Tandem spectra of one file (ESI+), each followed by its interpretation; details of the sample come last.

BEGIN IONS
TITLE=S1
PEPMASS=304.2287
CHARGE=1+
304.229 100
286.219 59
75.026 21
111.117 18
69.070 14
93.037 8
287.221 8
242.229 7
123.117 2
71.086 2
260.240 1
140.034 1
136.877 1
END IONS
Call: Precursor loses H2O to 286.219. Low-mass fragments fit 111.117 C8H15+, 69.070 C5H9+. Tentative formulas, best first: C16H34NO2S+, score 0.45. tR 686 s.

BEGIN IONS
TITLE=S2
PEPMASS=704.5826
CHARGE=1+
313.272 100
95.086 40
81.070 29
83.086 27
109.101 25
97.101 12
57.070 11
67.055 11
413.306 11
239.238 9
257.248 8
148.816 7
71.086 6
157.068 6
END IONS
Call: Low-mass fragments fit 109.101 C8H13+, 97.101 C7H13+, 95.086 C7H11+, 83.086 C6H11+, 81.070 C6H9+, 71.086 C5H11+, 67.055 C5H7+, 57.070 C4H9+. Tentative formulas, best first: C40H82NO6S+, score 0.08. tR 686 s.

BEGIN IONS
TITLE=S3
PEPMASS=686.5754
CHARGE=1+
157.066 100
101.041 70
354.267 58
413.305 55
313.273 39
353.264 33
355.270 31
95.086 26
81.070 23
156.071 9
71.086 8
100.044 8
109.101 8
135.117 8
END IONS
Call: Low-mass fragments fit 135.117 C10H15+, 109.101 C8H13+, 95.086 C7H11+, 81.070 C6H9+, 71.086 C5H11+. tR 687 s.

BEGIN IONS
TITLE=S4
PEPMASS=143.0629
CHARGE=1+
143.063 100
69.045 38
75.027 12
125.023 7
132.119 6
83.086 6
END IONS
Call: Tentative composition C6H11N2S+. (p = 0.53). tR 693 s.
Chance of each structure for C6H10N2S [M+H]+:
0.13 3-imidazol-1-ylpropane-1-thiol, SCCCn1ccnc1
0.04 1-imidazol-1-ylpropane-2-thiol, CC(S)Cn1ccnc1
0.83 not listed

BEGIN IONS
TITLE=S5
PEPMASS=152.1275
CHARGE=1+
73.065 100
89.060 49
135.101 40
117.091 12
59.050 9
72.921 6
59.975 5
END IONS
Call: Precursor loses NH3 to 135.101, H2O + NH3 to 117.091. [M+NH4]+ of C6H14O3, probably 2-(2-Ethoxyethoxy)ethanol, CCOCCOCCO. Likely class: Organooxygen compounds. (p = 0.81). tR 694 s.
Chance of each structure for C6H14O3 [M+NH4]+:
0.81 2-(2-Ethoxyethoxy)ethanol, CCOCCOCCO
0.19 not listed

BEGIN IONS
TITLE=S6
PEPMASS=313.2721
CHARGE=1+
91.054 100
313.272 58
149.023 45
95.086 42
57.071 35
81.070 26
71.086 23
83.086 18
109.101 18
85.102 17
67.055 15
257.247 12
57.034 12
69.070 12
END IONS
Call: A weak lead: MG 16:0, C19H38O4, [M+H-H2O]+. (p = 0.56). tR 698 s.

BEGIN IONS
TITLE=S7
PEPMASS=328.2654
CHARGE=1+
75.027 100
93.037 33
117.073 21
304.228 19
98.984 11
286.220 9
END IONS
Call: Tentative formulas, best first: C19H38NOS+, score 0.79. The first would be C19H37NOS as [M+H]+. Assuming C19H38NOS+: main product ions: 286.220 C16H32NOS+, 117.073 C6H13S+, 93.037 C3H9OS+, 75.027 C3H7S+. tR 704 s.

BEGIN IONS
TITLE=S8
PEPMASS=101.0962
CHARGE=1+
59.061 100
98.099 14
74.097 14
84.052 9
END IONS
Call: Tentative composition C6H13O+. May be an in-source fragment. Some main peaks are unassigned, so the spectrum may be mixed. tR 704 s.

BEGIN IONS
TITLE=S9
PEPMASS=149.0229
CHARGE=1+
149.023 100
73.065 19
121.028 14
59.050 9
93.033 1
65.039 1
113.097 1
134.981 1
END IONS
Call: Precursor loses CO to 121.028. Composition C8H5O3+; not identified further. tR 705 s.

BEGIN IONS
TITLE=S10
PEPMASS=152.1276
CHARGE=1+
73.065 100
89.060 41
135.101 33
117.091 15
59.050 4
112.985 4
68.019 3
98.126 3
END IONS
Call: Precursor loses NH3 to 135.101, H2O + NH3 to 117.091. [M+NH4]+ of C6H14O3, probably 2-(2-Ethoxyethoxy)ethanol, CCOCCOCCO. (p = 0.81). tR 705 s.
Chance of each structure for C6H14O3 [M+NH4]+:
0.81 2-(2-Ethoxyethoxy)ethanol, CCOCCOCCO
0.19 not listed

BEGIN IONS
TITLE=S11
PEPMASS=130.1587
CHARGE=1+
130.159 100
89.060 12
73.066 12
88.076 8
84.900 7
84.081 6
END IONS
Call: Composition C8H20N+; not identified further. tR 706 s.

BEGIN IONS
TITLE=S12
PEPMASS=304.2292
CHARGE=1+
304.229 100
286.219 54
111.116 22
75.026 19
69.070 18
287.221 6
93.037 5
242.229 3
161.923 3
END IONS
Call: Precursor loses H2O to 286.219. Low-mass fragments fit 111.116 C8H15+, 69.070 C5H9+. Tentative formulas, best first: C16H34NO2S+, score 0.57. The first would be C16H33NO2S as [M+H]+. tR 708 s.

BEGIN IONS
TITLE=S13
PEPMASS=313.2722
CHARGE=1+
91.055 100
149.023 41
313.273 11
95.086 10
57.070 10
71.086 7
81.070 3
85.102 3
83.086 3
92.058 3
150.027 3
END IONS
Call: Main product ions: 95.086 C7H11+, 91.055 C7H7+, 71.086 C5H11+, 57.070 C4H9+. A weak lead: MG 16:0, C19H38O4, [M+H-H2O]+. (p = 0.57). tR 708 s.

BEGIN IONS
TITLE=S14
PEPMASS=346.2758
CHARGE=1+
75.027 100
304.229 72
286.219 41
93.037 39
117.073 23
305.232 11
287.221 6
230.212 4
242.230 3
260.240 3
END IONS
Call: Precursor loses C3H6 to 304.229. Tentative formulas, best first: C19H40NO2S+, score 0.27. tR 715 s.

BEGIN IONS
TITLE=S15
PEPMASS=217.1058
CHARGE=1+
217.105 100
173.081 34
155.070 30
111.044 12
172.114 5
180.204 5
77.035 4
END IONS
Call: Low-mass fragments fit 155.070 C8H11O3+, 111.044 C6H7O2+. Tentative formulas, best first: C10H17O5+, score 0.62. The first would be C10H16O5 as [M+H]+. tR 715 s.

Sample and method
Organisms in the study include: Bacteria, Fungi
Instrument: Q Exactive Plus
Material: building material coupon swab
Setting: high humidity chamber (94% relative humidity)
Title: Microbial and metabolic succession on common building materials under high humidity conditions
Tags: metabolomics, built environment
